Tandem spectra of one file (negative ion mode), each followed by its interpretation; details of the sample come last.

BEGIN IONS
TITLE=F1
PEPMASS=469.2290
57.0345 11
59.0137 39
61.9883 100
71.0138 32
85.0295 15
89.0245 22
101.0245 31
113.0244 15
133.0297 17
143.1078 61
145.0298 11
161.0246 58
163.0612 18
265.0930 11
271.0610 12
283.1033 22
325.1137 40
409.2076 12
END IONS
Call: Losses from the precursor: C2H4O2 to 409.2076. Low-mass fragments fit 143.1078 C8H15O2-, 113.0244 C5H5O3-, 101.0245 C4H5O3-, 89.0245 C3H5O3-, 85.0295 C4H5O2-, 71.0138 C3H3O2-, 59.0137 C2H3O2-, 57.0345 C3H5O-. Possible markers: 113.0244 (hexuronic acid or hexose fragment), 89.0245 (lactate). No confident formula. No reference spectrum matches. Collision energy 27.5.

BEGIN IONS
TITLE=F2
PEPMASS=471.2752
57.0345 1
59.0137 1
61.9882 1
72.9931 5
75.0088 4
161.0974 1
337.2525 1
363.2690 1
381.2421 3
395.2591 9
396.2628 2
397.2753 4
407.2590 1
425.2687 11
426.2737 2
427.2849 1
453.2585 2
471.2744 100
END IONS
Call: Ion formula probably C28H39O6-. Collision energy 27.5.
Annotated peaks: 57.0345 C3H5O- | 59.0137 C2H3O2- | 72.9931 C2HO3- | 75.0088 C2H3O3- | 161.0974 C11H13O- | 363.2690 C26H35O- loss of C2H4O5 | 395.2591 C26H35O3- loss of C2H4O3 | 397.2753 C26H37O3- loss of C2H2O3 | 407.2590 C27H35O3- loss of CH2O2 + H2O | 425.2687 C27H37O4- loss of CH2O2 | 427.2849 C27H39O4- loss of CO2 | 471.2744 precursor

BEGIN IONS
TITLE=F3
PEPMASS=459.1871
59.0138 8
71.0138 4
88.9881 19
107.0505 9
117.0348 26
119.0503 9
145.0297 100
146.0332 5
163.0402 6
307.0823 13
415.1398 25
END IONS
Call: Low-mass fragments fit 107.0505 C7H7O-, 59.0138 C2H3O2-. No confident formula. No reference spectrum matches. Collision energy 27.5.

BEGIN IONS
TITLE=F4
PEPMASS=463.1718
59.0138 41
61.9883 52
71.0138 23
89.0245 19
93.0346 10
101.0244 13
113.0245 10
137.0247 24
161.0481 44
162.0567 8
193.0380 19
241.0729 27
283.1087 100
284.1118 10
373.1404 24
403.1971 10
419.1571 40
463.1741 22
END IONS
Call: Ion formula probably C22H27N2O9-. Collision energy 27.5.
Annotated peaks: 59.0138 C2H3O2- | 71.0138 C3H3O2- | 89.0245 C3H5O3- | 93.0346 C6H5O- | 101.0244 C4H5O3- | 113.0245 C5H5O3- | 137.0247 C7H5O3- | 161.0481 C9H7NO2-• | 162.0567 C9H8NO2- | 193.0380 C9H7NO4-• | 241.0729 C11H13O6- | 283.1087 C16H15N2O3- loss of C6H12O6 | 373.1404 C19H21N2O6- loss of C3H6O3 | 463.1741 precursor

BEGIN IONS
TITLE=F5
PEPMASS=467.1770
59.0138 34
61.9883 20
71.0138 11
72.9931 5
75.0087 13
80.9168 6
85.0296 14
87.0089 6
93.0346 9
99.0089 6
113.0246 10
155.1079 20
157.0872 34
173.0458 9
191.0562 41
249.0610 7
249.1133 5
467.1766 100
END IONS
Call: Ion formula probably C19H31O13-. Collision energy 27.5.
Annotated peaks: 59.0138 C2H3O2- | 71.0138 C3H3O2- | 72.9931 C2HO3- | 75.0087 C2H3O3- | 85.0296 C4H5O2- | 87.0089 C3H3O3- | 93.0346 C6H5O- | 99.0089 C4H3O3- | 113.0246 C5H5O3- | 155.1079 C9H15O2- | 157.0872 C8H13O3- | 173.0458 C7H9O5- | 191.0562 C7H11O6- | 249.0610 C9H13O8- | 249.1133 C14H17O4- | 467.1766 precursor

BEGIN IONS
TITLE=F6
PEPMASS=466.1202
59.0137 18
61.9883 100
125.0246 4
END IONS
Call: Ranked ion formulas (unconfirmed): C17H24NO14- (score 0.84, explains 84%). Under C17H24NO14-: main product ions: 125.0246 C6H5O3-, 59.0137 C2H3O2-. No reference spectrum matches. Collision energy 27.5.

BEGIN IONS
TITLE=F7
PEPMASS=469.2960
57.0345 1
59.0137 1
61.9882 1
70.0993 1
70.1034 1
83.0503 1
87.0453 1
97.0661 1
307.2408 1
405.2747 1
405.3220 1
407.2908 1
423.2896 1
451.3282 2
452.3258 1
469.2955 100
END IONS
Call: Low-mass fragments fit 97.0661 C6H9O-, 87.0453 C4H7O2-, 83.0503 C5H7O-, 59.0137 C2H3O2-, 57.0345 C3H5O-. No confident formula. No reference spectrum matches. Collision energy 27.5.

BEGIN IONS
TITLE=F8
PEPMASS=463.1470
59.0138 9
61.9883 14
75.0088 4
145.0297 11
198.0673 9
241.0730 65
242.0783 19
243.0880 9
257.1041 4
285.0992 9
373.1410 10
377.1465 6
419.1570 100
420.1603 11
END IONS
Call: Ion formula probably C20H23N4O9-. Collision energy 27.5.
Annotated peaks: 59.0138 C2H3O2- | 75.0088 C2H3O3- | 145.0297 C9H5O2- | 198.0673 C11H8N3O- | 241.0730 C12H9N4O2- | 373.1410 C19H21N2O6- loss of CH2N2O3 | 377.1465 C17H21N4O6- loss of C3H2O3 | 419.1570 C19H23N4O7- loss of CO2

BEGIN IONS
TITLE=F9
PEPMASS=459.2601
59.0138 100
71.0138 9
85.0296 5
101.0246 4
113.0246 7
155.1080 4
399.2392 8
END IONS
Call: Likely formula C23H40O9 ([M-H]-, ion C23H39O9-). Collision energy 27.5.
Annotated peaks: 59.0138 C2H3O2- | 71.0138 C3H3O2- | 85.0296 C4H5O2- | 101.0246 C4H5O3- | 113.0246 C5H5O3- | 155.1080 C9H15O2- | 399.2392 C21H35O7- loss of C2H4O2

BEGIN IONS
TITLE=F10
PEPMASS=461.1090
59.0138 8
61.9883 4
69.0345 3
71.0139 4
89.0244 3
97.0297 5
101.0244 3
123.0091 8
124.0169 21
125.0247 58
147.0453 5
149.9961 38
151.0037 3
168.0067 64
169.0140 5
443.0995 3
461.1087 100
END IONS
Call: [M-H]- of C22H22O11; probably O=C(C=Cc1ccccc1)OCC1OC(OC(=O)c2cc(O)c(O)c(O)c2)C(O)C(O)C1O or a near isomer. Collision energy 27.5.
Annotated peaks: 59.0138 C2H3O2- | 69.0345 C4H5O- | 71.0139 C3H3O2- | 89.0244 C3H5O3- | 97.0297 C5H5O2- | 101.0244 C4H5O3- | 124.0169 C6H4O3-• | 125.0247 C6H5O3- | 147.0453 C9H7O2- | 168.0067 C7H4O5-• | 169.0140 C7H5O5- | 443.0995 C22H19O10- loss of H2O | 461.1087 precursor
Possible structures for C22H22O11 [M-H]- (probability): 2-Cinnamoyl-1-galloylglucose, O=C(C=Cc1ccccc1)OC1C(OC(=O)c2cc(O)c(O)c(O)c2)OC(CO)C(O)C1O: 0.25 | O=C(C=Cc1ccccc1)OCC1OC(OC(=O)c2cc(O)c(O)c(O)c2)C(O)C(O)C1O: 0.06 | not listed: 0.69

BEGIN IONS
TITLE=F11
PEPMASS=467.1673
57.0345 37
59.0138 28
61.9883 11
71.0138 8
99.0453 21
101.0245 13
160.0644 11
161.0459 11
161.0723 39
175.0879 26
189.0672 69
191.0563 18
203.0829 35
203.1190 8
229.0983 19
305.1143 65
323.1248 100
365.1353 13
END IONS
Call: Ion formula probably C21H27N2O10-. Collision energy 27.5.
Annotated peaks: 57.0345 C3H5O- | 59.0138 C2H3O2- | 71.0138 C3H3O2- | 99.0453 C5H7O2- | 101.0245 C4H5O3- | 160.0644 C9H8N2O-• | 161.0459 C6H9O5- | 161.0723 C9H9N2O- | 175.0879 C10H11N2O- | 189.0672 C10H9N2O2- | 191.0563 C7H11O6- | 203.0829 C11H11N2O2- | 203.1190 C12H15N2O- | 229.0983 C13H13N2O2- | 305.1143 C15H17N2O5- loss of C6H10O5 | 323.1248 C15H19N2O6- loss of C6H8O4 | 365.1353 C17H21N2O7- loss of C4H6O3

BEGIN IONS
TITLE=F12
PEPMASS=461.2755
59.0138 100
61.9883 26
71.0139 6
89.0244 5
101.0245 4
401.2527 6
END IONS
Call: Ion formula probably C23H41O9-. Collision energy 27.5.
Annotated peaks: 59.0138 C2H3O2- | 71.0139 C3H3O2- | 89.0244 C3H5O3- | 101.0245 C4H5O3-

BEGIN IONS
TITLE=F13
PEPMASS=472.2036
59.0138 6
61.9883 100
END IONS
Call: Low-mass fragments fit 59.0138 C2H3O2-. Ranked ion formulas (unconfirmed): C18H34NO13- (score 0.87, explains 86%). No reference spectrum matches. Collision energy 27.5.

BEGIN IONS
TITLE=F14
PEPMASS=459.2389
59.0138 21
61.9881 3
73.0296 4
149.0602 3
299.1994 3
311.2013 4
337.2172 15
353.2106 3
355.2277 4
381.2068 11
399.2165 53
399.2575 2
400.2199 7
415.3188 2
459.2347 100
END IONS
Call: Low-mass fragments fit 73.0296 C3H5O2-, 59.0138 C2H3O2-. No confident formula. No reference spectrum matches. Collision energy 27.5.

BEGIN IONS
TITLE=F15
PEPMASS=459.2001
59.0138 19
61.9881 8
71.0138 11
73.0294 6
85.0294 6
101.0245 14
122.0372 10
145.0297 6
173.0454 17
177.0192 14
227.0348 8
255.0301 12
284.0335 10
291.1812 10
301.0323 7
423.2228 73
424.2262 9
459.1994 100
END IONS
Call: Ion formula probably C19H36ClO10-. Collision energy 27.5.
Annotated peaks: 59.0138 C2H3O2- | 71.0138 C3H3O2- | 73.0294 C3H5O2- | 85.0294 C4H5O2- | 101.0245 C4H5O3- | 122.0372 C7H6O2-• | 145.0297 C9H5O2- | 173.0454 C7H9O5- | 177.0192 C9H5O4- | 291.1812 C14H27O6- loss of C5H9ClO4 | 301.0323 C9H14ClO9- loss of C10H22O | 423.2228 C19H35O10- loss of HCl | 459.1994 precursor

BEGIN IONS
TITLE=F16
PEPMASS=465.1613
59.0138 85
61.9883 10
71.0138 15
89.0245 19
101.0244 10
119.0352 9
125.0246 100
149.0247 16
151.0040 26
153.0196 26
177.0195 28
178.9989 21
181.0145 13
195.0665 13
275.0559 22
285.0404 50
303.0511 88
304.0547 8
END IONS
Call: Ion formula probably C19H29O13-. Collision energy 27.5.
Annotated peaks: 59.0138 C2H3O2- | 71.0138 C3H3O2- | 89.0245 C3H5O3- | 101.0244 C4H5O3- | 119.0352 C4H7O4- | 125.0246 C6H5O3- | 149.0247 C8H5O3- | 153.0196 C7H5O4- | 177.0195 C9H5O4- | 181.0145 C8H5O5- | 195.0665 C10H11O4-

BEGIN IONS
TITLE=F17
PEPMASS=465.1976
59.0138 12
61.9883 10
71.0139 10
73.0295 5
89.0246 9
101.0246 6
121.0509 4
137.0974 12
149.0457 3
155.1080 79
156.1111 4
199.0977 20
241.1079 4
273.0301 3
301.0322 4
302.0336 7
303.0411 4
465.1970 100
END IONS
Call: Low-mass fragments fit 155.1080 C9H15O2-, 137.0974 C9H13O-, 121.0509 C4H9O4-, 101.0246 C4H5O3-, 89.0246 C3H5O3-, 73.0295 C3H5O2-, 71.0139 C3H3O2-, 59.0138 C2H3O2-. No confident formula. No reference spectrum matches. Collision energy 27.5.

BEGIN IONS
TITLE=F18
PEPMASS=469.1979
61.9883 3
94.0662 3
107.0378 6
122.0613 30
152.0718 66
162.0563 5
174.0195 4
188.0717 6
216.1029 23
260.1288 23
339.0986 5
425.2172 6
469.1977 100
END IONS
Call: Likely formula C25H30N2O7 ([M-H]-, ion C25H29N2O7-). Collision energy 27.5.
Annotated peaks: 94.0662 C6H8N- | 122.0613 C7H8NO- | 152.0718 C8H10NO2- | 162.0563 C9H8NO2- | 188.0717 C11H10NO2- | 216.1029 C13H14NO2- | 260.1288 C15H18NO3- | 339.0986 C18H15N2O5- loss of C7H14O2 | 469.1977 precursor

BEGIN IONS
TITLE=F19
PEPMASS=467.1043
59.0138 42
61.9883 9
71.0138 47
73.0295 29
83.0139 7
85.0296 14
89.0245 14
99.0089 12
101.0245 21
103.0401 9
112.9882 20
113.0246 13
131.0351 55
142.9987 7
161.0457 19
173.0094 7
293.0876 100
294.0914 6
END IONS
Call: Low-mass fragments fit 173.0094 C6H5O6-, 161.0457 C6H9O5-, 142.9987 C5H3O5-, 131.0351 C5H7O4-, 113.0246 C5H5O3-, 103.0401 C4H7O3-, 101.0245 C4H5O3-, 99.0089 C4H3O3-, 89.0245 C3H5O3-, 85.0296 C4H5O2-, 83.0139 C4H3O2-, 73.0295 C3H5O2-, 71.0138 C3H3O2-, 59.0138 C2H3O2-. Possible markers: 161.0457 (hexose fragment). Ranked ion formulas (unconfirmed): C18H19N4O11- (score 0.37, explains 97%). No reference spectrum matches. Collision energy 27.5.

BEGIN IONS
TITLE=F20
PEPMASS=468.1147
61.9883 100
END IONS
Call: Ranked ion formulas (unconfirmed): C20H22NO12- (score 0.78, explains 100%); C21H26NO7S2- (score 0.13, explains 100%). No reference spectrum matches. Collision energy 27.5.

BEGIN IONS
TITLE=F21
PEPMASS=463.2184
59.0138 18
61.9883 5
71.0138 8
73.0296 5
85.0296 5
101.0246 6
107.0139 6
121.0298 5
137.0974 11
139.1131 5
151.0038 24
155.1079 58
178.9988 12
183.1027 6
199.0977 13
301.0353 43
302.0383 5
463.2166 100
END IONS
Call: Ion formula probably C21H35O11-. Collision energy 27.5.
Annotated peaks: 59.0138 C2H3O2- | 71.0138 C3H3O2- | 73.0296 C3H5O2- | 85.0296 C4H5O2- | 101.0246 C4H5O3- | 121.0298 C7H5O2- | 137.0974 C9H13O- | 139.1131 C9H15O- | 155.1079 C9H15O2- | 183.1027 C10H15O3- | 199.0977 C10H15O4- | 463.2166 precursor

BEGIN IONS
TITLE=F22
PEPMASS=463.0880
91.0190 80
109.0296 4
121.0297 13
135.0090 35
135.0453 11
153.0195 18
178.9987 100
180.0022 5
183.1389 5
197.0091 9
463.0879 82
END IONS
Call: Ion formula probably C21H19O12-. Collision energy 27.5.
Annotated peaks: 109.0296 C6H5O2- | 121.0297 C7H5O2- | 135.0453 C8H7O2- | 153.0195 C7H5O4- | 197.0091 C8H5O6- | 463.0879 precursor

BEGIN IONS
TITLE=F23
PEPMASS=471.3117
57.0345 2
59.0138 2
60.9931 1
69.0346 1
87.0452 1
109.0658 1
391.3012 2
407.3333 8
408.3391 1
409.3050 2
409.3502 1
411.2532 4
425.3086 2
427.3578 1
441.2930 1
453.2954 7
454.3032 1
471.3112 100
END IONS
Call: Ion formula probably C29H43O5-. Collision energy 27.5.

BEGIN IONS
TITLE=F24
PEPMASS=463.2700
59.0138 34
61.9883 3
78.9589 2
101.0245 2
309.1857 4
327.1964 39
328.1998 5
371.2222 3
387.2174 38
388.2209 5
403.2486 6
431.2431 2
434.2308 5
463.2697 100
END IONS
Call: Ion formula probably C26H39O7-. Collision energy 27.5.
Annotated peaks: 59.0138 C2H3O2- | 101.0245 C4H5O3- | 327.1964 C21H27O3- loss of C5H12O4 | 371.2222 C23H31O4- loss of C3H8O3 | 387.2174 C23H31O5- loss of C3H8O2 | 403.2486 C24H35O5- loss of C2H4O2 | 431.2431 C25H35O6- loss of CH4O | 434.2308 C24H34O7-• | 463.2697 precursor

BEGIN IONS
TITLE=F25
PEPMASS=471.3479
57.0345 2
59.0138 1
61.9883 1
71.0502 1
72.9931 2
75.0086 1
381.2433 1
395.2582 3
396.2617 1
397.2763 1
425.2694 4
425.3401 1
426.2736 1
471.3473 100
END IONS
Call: Ion formula probably C30H47O4-. Collision energy 27.5.
